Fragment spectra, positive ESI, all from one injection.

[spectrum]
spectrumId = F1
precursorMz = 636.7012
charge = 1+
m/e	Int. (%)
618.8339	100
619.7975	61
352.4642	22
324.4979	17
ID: Tentative composition C43H90NO+. A better scan would help confirm this. Retention time: 77.3 min.

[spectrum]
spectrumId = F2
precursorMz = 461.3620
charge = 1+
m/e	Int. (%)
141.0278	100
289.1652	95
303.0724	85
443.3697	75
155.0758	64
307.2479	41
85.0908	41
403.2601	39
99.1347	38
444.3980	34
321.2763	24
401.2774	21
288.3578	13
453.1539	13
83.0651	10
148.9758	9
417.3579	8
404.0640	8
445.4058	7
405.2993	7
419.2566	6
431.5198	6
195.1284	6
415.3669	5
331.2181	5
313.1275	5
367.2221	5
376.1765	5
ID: Tentative composition C29H49O4+. A better scan would help confirm this. Much of the strong signal is not assigned to this ion. Retention time: 77.5 min.

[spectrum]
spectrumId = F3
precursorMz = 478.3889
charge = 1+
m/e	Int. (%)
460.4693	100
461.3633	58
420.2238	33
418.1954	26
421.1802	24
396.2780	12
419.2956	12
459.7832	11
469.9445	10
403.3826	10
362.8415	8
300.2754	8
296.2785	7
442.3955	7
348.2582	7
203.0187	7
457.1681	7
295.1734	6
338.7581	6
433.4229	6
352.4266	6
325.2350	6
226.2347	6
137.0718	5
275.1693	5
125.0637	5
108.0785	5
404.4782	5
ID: Tentative composition C29H52NO4+. Much of the strong signal is not assigned to this ion. Retention time: 77.5 min.

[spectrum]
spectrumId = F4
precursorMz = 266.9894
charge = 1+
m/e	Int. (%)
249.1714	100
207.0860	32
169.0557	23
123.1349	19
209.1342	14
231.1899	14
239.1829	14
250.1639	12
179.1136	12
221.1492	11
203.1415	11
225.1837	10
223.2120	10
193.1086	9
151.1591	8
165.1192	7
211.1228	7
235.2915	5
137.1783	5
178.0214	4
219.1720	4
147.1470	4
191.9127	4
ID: Likely inorganic or metal-containing ion. A better scan would help confirm this. Retention time: 77.7 min.

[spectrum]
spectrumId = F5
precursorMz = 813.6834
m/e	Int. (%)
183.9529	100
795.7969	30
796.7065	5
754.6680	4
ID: Tentative composition C47H94N2O6P+. A better scan would help confirm this. Much of the strong signal is not assigned to this ion. Retention time: 77.8 min.

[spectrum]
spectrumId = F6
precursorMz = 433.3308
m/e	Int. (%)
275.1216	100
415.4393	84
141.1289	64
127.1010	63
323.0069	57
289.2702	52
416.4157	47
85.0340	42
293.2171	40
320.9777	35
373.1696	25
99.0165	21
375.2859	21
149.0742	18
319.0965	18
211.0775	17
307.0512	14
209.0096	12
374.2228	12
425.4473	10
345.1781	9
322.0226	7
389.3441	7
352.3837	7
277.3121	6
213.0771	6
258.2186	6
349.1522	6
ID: Tentative composition C27H45O4+. Much of the strong signal is not assigned to this ion. Retention time: 77.9 min.

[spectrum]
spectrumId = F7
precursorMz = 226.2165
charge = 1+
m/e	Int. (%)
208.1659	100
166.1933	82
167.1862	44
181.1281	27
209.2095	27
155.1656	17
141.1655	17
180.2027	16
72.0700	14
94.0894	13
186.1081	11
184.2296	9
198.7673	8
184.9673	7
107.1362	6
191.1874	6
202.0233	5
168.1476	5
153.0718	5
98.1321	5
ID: Composition C14H28NO+; not identified further. A better scan would help confirm this. Much of the strong signal is not assigned to this ion. Retention time: 78.0 min.

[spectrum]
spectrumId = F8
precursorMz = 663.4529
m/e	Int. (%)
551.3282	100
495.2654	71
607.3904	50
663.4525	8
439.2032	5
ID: [M+H]+ of C42H63O4P, probably Tris(2,4-di-tert-butylphenyl)phosphate, CC(C)(C)c1ccc(OP(=O)(Oc2ccc(C(C)(C)C)cc2C(C)(C)C)Oc2ccc(C(C)(C)C)cc2C(C)(C)C)c(C(C)(C)C)c1. Likely class: Organic phosphoric acids and derivatives. Retention time: 78.0 min.
Annotated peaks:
- m/z 439.2032 C26H32O4P+
- m/z 495.2654 C30H40O4P+
- m/z 551.3282 C34H48O4P+
- m/z 607.3904 C38H56O4P+ (loss of C4H8)
- m/z 663.4525 C42H64O4P+ (precursor)
Ranked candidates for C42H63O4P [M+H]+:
- 0.80 Tris(2,4-di-tert-butylphenyl)phosphate, CC(C)(C)c1ccc(OP(=O)(Oc2ccc(C(C)(C)C)cc2C(C)(C)C)Oc2ccc(C(C)(C)C)cc2C(C)(C)C)c(C(C)(C)C)c1
- 0.04 tris(3,5-ditert-butylphenyl) phosphate, CC(C)(C)c1cc(OP(=O)(Oc2cc(C(C)(C)C)cc(C(C)(C)C)c2)Oc2cc(C(C)(C)C)cc(C(C)(C)C)c2)cc(C(C)(C)C)c1
- 0.16 not listed

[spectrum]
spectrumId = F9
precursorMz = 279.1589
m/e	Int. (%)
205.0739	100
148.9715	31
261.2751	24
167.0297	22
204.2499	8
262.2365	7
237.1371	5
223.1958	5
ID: Composition C16H23O4+; not identified further. A better scan would help confirm this. Much of the strong signal is not assigned to this ion. Retention time: 78.1 min.

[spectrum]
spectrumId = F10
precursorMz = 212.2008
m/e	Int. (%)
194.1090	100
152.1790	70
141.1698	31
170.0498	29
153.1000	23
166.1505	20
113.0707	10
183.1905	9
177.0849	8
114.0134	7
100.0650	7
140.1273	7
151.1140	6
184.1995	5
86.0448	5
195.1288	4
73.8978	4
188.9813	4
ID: Tentative composition C13H26NO+. Much of the strong signal is not assigned to this ion. Retention time: 78.1 min.

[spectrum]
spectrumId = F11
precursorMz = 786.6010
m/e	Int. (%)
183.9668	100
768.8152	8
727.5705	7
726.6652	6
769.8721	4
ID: Tentative composition C44H85NO8P+. Much of the strong signal is not assigned to this ion. Retention time: 78.2 min.

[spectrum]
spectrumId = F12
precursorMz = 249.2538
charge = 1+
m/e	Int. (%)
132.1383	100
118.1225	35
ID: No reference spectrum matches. No formula scored well. Fragments with one fitting formula: 132.1383 C7H18NO+, 118.1225 C6H16NO+. Retention time: 78.2 min.

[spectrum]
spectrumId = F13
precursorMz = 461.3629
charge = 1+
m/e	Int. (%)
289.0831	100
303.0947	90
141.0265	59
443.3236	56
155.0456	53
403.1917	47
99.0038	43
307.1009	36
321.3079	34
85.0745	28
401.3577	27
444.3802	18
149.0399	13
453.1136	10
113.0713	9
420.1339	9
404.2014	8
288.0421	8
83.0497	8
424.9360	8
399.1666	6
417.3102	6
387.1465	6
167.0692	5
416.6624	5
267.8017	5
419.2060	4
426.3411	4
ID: Tentative composition C29H49O4+. A better scan would help confirm this. Much of the strong signal is not assigned to this ion. Retention time: 78.5 min.

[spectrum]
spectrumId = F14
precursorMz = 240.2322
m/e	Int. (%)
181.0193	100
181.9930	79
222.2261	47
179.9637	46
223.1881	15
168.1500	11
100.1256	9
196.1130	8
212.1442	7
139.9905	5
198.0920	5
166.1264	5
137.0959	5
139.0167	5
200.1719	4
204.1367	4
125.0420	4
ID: Tentative composition C15H30NO+. Much of the strong signal is not assigned to this ion. Retention time: 78.5 min.

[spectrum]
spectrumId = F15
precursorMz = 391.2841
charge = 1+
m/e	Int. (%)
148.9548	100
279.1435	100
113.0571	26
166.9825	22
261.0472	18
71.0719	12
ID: Tentative composition C24H39O4+. Much of the strong signal is not assigned to this ion. Retention time: 78.6 min.

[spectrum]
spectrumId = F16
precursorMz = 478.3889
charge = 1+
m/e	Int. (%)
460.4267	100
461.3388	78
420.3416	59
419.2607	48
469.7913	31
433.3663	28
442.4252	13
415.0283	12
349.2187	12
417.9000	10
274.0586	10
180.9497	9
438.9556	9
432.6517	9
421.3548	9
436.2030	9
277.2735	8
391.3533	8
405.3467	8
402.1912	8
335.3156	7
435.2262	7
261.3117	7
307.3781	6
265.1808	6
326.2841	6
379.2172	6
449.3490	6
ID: Tentative composition C29H52NO4+. A better scan would help confirm this. Much of the strong signal is not assigned to this ion. Retention time: 78.6 min.

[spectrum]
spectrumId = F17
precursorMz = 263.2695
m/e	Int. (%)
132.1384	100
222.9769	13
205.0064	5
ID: Tentative composition C14H35N2O2+. Retention time: 78.7 min.
Annotated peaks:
- m/z 132.1384 C7H18NO+

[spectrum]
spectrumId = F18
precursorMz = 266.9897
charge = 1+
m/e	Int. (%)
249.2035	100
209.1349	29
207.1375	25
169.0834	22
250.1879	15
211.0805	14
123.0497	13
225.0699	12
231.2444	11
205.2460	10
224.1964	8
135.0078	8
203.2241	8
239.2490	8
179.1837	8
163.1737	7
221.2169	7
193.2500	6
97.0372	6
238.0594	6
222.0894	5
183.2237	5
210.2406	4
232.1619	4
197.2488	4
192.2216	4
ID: Likely inorganic or metal-containing ion. A better scan would help confirm this. Retention time: 78.7 min.

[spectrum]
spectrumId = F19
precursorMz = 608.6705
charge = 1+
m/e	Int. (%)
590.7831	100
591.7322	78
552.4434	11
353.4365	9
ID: Tentative composition C41H86NO+. Retention time: 78.8 min.

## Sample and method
Species: Homo sapiens
Acquired on: LTQ Orbitrap Velos
Treatment: mock infection (no virus)
Time: 24 h
Material: primary lung fibroblasts
Method: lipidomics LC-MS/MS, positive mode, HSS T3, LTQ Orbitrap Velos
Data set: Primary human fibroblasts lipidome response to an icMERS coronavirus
